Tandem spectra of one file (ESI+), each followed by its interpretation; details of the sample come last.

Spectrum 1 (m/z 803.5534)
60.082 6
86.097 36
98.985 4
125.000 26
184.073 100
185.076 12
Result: Fragments with one fitting formula: 86.097 C5H12N+, 60.082 C3H10N+. No confident formula. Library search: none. It comes off at 6.3 min. Collision energy 40.

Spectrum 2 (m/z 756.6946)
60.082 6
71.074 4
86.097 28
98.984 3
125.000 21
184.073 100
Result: Fragments with one fitting formula: 86.097 C5H12N+, 60.082 C3H10N+. No confident formula. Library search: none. The spectrum may be mixed. It comes off at 6.4 min. Collision energy 40.

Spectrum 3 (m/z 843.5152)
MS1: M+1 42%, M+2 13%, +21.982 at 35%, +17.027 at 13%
67.055 17 C5H7+
69.071 13 C5H9+
79.055 11 C6H7+
81.070 13 C6H9+
91.055 12 C7H7+
93.070 13 C7H9+
95.086 8 C7H11+
97.102 5 C7H13+
105.070 5 C8H9+
117.070 6 C9H9+
120.966 17
121.101 9 C9H13+
131.086 4 C10H11+
163.005 4
269.264 5
270.331 4
330.918 5
339.289 16
385.273 10
407.256 21
433.924 5
459.247 53
505.231 100
619.719 5
811.212 5
Result: Ion formula C46H77NaO10P+; adduct and structure open. Class: Glycerophospholipids. It comes off at 4.6 min. Collision energy 40.

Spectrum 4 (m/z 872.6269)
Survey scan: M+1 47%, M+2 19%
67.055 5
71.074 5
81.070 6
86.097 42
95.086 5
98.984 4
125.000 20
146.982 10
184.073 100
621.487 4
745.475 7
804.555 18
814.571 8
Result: Fragments with one fitting formula: 86.097 C5H12N+, 81.070 C6H9+, 67.055 C5H7+. No confident formula. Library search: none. It comes off at 6.0 min. Collision energy 40.

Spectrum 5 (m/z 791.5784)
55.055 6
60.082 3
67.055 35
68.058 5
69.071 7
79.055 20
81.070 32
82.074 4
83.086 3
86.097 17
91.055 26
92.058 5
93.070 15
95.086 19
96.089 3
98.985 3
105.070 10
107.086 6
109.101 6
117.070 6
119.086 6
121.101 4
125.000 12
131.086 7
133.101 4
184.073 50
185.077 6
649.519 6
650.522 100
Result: Probably PC O-38:7, C46H80NO7P, as [M+H]+. What was isolated is the M+1 isotope of that ion. The spectrum may be mixed. It comes off at 6.2 min. Collision energy 40.

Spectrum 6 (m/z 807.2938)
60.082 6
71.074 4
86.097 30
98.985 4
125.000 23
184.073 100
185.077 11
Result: Fragments with one fitting formula: 86.097 C5H12N+, 60.082 C3H10N+. No confident formula. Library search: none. The spectrum may be mixed. It comes off at 6.4 min. Collision energy 40.

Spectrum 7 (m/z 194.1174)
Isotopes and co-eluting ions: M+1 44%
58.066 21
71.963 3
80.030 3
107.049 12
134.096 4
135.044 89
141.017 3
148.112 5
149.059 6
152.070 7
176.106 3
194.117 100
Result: Precursor loses C3H9N to 135.044. Fragments with one fitting formula: 148.112 C10H14N+, 58.066 C3H8N+. No confident formula. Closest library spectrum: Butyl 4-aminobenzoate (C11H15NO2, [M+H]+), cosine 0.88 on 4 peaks; too weak to name it. It comes off at 4.4 min. Collision energy 40.

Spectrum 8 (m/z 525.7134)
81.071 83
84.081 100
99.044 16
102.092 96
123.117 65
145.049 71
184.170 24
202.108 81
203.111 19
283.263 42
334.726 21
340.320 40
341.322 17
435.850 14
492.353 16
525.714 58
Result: Fragments with one fitting formula: 123.117 C9H15+, 84.081 C5H10N+, 81.071 C6H9+. Commonly read as 84.081 (lysine or pipecolate immonium), though other structures fit. No confident formula. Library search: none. It comes off at 6.3 min. Collision energy 40.

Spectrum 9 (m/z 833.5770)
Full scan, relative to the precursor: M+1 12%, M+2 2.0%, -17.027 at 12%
60.082 8 C3H10N+
71.074 5
86.097 36 C5H12N+
87.100 9
98.985 6 H4O4P+
125.000 26 C2H6O4P+
127.004 3
184.073 100 C5H15NO4P+
185.077 28
186.077 18
Result: Best ion formula, uncertain: C47H82N2O8P+. It comes off at 5.2 min. Collision energy 40.

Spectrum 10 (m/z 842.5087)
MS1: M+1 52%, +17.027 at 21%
68.005 8
71.074 21
86.097 100 C5H12N+
124.999 18
162.955 37 C2H5KO4P+
184.073 68
202.163 7
317.117 9
659.441 27
775.888 9
783.432 68
842.500 31
Result: Probably PC 38:7, C46H78NO8P, as [M+K]+. This ion alone may not settle the call. It comes off at 5.1 min. Collision energy 40.

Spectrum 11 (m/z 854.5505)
60.082 6 C3H10N+
71.074 4
86.097 29 C5H12N+
98.985 4 H4O4P+
125.000 22 C2H6O4P+
184.073 100 C5H15NO4P+
Result: A weak lead: PC 38:6;O3, C46H80NO11P, [M+H]+. The spectrum may be mixed. It comes off at 5.1 min. Collision energy 40.

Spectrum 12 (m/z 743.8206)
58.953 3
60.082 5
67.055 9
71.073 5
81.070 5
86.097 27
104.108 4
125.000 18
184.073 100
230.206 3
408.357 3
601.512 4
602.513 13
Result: Fragments with one fitting formula: 86.097 C5H12N+, 67.055 C5H7+, 60.082 C3H10N+. No confident formula. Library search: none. It comes off at 6.3 min. Collision energy 40.

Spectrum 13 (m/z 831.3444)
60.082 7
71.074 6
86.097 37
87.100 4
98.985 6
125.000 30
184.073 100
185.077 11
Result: Fragments with one fitting formula: 86.097 C5H12N+, 60.082 C3H10N+. No confident formula. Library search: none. The spectrum may be mixed. It comes off at 5.3 min. Collision energy 40.

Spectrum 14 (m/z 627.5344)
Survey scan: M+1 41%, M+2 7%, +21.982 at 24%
53.039 7 C4H5+
55.055 33 C4H7+
57.071 11 C4H9+
67.055 51 C5H7+
69.071 37 C5H9+
72.994 6
79.055 48 C6H7+
81.071 61 C6H9+
83.086 16 C6H11+
91.055 18 C7H7+
93.070 58 C7H9+
95.086 35 C7H11+
105.070 16 C8H9+
107.086 19 C8H11+
109.102 11 C8H13+
117.070 10 C9H9+
121.101 18 C9H13+
135.117 10 C10H15+
149.132 9
246.735 7
255.839 7
265.252 8 C18H33O+
622.122 7
627.533 100 C41H71O4+ precursor
Result: Likely formula C41H72O5 ([M+H-H2O]+, ion C41H71O4+). Class: Glycerolipids. It comes off at 5.9 min. Collision energy 40.

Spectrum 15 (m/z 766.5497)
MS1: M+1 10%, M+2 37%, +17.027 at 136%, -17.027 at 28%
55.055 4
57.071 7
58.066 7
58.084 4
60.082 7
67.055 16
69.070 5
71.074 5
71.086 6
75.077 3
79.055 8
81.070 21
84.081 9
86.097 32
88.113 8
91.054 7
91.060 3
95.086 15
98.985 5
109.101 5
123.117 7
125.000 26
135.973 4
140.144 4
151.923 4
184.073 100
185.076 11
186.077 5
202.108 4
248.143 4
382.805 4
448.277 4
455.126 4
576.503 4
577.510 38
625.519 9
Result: Best ion formula, uncertain: C40H79NO10P+. What was isolated is the M+2 isotope of that ion. It comes off at 5.8 min. Collision energy 40.

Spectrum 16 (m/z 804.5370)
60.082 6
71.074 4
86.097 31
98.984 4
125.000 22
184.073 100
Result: Fragments with one fitting formula: 86.097 C5H12N+, 60.082 C3H10N+. No confident formula. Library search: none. The spectrum may be mixed. It comes off at 5.7 min. Collision energy 40.

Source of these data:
Species: Mus musculus
Instrument: Thermo Q Exactive Plus Orbitrap
Sample metadata: method: positive ion mode, reversed phase C18; material: heart; treatment: transverse aortic constriction; time: 3 days post-surgery; genotype: Fgf21 floxed control (wild type); surgery: TAC
Title: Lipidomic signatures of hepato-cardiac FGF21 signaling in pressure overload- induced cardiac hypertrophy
